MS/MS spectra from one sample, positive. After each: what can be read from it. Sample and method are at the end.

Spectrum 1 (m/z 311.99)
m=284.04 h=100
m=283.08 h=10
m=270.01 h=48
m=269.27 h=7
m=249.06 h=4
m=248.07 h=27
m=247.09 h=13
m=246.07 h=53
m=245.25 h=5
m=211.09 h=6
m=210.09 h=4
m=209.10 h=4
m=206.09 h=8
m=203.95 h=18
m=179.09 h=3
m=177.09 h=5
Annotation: Reads as inorganic or metal-containing ion. This scan alone may not settle the call. Estimated probability 0.78. Retention 3358 s. Energy setting: 35.

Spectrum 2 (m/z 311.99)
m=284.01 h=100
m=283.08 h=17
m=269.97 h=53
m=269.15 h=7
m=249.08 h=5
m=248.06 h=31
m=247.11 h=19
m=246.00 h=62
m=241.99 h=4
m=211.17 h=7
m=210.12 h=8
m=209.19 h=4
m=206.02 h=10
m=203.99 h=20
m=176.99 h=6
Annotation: Reads as inorganic or metal-containing ion. This scan alone may not settle the call. Estimated probability 0.78. Retention 3360 s. Energy setting: 35.

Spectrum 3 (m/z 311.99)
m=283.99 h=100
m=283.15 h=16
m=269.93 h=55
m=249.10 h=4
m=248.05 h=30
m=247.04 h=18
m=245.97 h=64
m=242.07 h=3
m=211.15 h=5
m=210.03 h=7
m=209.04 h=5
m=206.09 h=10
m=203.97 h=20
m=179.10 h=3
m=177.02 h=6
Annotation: Reads as inorganic or metal-containing ion. This scan alone may not settle the call. Estimated probability 0.78. Retention 3362 s. Energy setting: 35.

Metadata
Organism listed for the study: Brassica oleracea var. capitata
Instrument: LTQ-FT (Thermo Fisher Scientific)
This injection: cultivar: T-767; organism: Brassica oleracea var. capitata; tissue: leaf
Title: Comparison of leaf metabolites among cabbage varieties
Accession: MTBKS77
